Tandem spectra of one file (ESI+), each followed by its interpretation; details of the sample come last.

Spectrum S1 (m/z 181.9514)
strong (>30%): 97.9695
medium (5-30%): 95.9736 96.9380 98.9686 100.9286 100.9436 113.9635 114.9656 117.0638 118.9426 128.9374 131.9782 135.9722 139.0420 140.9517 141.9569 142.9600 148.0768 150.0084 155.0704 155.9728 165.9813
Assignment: Likely inorganic or metal-containing ion. Retention 2.4 min.

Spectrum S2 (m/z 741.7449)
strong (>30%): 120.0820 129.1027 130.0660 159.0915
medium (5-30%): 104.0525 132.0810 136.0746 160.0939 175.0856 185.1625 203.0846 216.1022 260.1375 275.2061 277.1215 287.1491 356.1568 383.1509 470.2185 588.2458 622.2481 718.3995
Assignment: Tentative formulas, best first: C46H97N2O4+, score 0.09. Low-mass fragments fit 132.0810 C9H10N+, 130.0660 C9H8N+, 129.1027 C6H13N2O+. Retention 6.0 min.

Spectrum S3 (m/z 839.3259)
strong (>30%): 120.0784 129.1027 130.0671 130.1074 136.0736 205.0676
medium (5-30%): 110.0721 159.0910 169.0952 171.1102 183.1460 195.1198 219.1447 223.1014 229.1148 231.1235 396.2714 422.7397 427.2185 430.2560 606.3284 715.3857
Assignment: Low-mass fragments fit 129.1027 C6H13N2O+. Retention 6.5 min.

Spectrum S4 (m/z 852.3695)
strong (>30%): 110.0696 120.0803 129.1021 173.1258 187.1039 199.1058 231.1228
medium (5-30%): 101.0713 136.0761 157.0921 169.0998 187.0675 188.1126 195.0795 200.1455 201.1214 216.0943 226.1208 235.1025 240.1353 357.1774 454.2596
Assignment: Low-mass fragments fit 136.0761 C8H10NO+, 120.0803 C8H10N+, 101.0713 C4H9N2O+. Retention 6.5 min.

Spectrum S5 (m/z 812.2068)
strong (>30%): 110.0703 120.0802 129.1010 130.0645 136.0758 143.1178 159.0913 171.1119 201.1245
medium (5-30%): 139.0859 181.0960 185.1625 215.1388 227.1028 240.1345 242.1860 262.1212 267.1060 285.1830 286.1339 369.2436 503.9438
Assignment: Low-mass fragments fit 130.0645 C9H8N+, 120.0802 C8H10N+. Retention 6.5 min.

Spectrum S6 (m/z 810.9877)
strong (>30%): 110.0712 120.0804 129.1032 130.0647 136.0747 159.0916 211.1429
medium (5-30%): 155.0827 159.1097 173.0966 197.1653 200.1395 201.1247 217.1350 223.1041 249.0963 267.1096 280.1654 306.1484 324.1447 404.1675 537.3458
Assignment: Low-mass fragments fit 130.0647 C9H8N+, 129.1032 C6H13N2O+, 120.0804 C8H10N+. Retention 6.6 min.

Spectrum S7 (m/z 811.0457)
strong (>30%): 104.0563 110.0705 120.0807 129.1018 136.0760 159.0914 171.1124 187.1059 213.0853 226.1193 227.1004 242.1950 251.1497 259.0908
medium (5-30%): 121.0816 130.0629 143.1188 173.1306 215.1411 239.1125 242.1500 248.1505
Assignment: Low-mass fragments fit 143.1188 C7H15N2O+, 120.0807 C8H10N+. Retention 6.6 min.

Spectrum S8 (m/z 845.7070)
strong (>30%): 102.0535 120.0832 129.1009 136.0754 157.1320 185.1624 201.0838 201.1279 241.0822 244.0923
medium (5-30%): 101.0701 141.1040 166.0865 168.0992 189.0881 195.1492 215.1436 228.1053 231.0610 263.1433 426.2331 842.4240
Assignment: Low-mass fragments fit 102.0535 C4H8NO2+, 101.0701 C4H9N2O+. Retention 6.6 min.

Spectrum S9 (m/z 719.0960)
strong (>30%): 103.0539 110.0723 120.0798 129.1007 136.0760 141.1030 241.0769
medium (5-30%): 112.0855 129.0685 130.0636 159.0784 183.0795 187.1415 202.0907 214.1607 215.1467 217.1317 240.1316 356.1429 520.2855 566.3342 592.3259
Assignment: Low-mass fragments fit 141.1030 C7H13N2O+, 103.0539 C8H7+. Retention 6.6 min.

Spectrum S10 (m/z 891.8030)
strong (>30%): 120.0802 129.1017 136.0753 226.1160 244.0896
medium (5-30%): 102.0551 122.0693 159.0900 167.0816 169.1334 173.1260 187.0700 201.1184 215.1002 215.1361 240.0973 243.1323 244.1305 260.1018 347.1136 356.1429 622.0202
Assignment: Low-mass fragments fit 120.0802 C8H10N+, 102.0551 C4H8NO2+. Retention 6.7 min.

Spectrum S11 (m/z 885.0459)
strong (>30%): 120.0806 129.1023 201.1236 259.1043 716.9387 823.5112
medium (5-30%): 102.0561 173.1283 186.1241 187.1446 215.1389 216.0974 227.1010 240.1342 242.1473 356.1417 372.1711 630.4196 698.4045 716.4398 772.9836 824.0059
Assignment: Low-mass fragments fit 120.0806 C8H10N+. Retention 6.7 min.

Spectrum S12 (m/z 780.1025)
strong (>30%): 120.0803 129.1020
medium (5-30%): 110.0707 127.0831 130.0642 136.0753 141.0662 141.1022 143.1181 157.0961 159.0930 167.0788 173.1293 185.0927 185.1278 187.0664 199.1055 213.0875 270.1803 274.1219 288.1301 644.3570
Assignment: Low-mass fragments fit 120.0803 C8H10N+. Retention 6.8 min.

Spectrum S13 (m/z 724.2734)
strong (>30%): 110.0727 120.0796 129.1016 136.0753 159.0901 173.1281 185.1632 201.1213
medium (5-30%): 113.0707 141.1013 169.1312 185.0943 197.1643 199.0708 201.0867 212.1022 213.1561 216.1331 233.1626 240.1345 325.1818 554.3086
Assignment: Low-mass fragments fit 113.0707 C5H9N2O+. Retention 6.8 min.

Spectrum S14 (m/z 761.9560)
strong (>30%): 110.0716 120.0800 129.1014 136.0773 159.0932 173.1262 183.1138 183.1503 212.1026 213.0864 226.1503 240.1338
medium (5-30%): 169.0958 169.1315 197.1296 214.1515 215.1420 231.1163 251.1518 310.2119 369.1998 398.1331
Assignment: Not annotated. Retention 6.8 min.

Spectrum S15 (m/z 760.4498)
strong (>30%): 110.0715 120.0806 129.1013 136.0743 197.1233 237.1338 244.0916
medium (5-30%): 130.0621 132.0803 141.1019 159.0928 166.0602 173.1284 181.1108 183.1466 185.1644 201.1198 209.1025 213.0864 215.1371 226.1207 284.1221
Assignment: Low-mass fragments fit 132.0803 C9H10N+, 120.0806 C8H10N+. Retention 6.8 min.

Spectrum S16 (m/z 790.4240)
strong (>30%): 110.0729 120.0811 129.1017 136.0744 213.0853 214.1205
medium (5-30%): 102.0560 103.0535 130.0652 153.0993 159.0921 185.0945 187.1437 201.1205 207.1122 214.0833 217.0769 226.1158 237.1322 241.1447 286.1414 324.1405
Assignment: Low-mass fragments fit 130.0652 C9H8N+, 120.0811 C8H10N+, 102.0560 C4H8NO2+. Retention 6.9 min.

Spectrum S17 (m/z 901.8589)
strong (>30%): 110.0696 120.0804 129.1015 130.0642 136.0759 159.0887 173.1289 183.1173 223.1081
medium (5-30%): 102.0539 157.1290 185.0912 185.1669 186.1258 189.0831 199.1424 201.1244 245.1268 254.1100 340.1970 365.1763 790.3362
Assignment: Low-mass fragments fit 120.0804 C8H10N+, 102.0539 C4H8NO2+. Retention 6.9 min.

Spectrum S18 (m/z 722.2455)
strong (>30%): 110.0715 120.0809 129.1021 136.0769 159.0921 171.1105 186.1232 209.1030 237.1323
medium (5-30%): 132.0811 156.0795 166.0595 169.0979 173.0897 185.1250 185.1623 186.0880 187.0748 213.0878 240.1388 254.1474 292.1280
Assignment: Low-mass fragments fit 132.0811 C9H10N+, 120.0809 C8H10N+. Retention 6.9 min.

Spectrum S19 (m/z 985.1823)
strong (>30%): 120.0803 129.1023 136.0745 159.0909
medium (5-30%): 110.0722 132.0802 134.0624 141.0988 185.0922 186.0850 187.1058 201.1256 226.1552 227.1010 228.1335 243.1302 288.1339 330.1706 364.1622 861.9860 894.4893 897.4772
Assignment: Low-mass fragments fit 159.0909 C10H11N2+, 132.0802 C9H10N+, 120.0803 C8H10N+. Retention 7.1 min.

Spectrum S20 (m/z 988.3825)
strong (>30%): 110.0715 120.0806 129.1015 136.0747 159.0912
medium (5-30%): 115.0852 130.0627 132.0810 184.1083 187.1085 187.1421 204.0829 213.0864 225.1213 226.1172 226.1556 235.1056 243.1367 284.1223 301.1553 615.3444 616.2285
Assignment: Low-mass fragments fit 132.0810 C9H10N+, 120.0806 C8H10N+, 115.0852 C5H11N2O+. Retention 7.2 min.

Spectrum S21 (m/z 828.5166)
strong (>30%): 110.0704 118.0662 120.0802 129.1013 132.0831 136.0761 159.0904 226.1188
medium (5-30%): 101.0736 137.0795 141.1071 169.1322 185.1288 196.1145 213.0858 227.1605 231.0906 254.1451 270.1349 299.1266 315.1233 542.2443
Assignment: Low-mass fragments fit 136.0761 C8H10NO+, 120.0802 C8H10N+. Retention 7.2 min.

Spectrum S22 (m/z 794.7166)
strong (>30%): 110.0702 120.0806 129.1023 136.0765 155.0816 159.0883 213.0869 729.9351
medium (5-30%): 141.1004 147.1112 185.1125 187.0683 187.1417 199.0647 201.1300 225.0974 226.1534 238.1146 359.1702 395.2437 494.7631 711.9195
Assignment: Low-mass fragments fit 147.1112 C6H15N2O2+, 136.0765 C8H10NO+, 120.0806 C8H10N+. Retention 7.3 min.

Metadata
Source: Homo sapiens
Mass spectrometer: maXis
Preparation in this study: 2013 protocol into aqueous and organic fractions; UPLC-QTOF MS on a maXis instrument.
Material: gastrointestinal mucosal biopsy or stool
Method: aqueous extract, maXis
Title: Human dataset
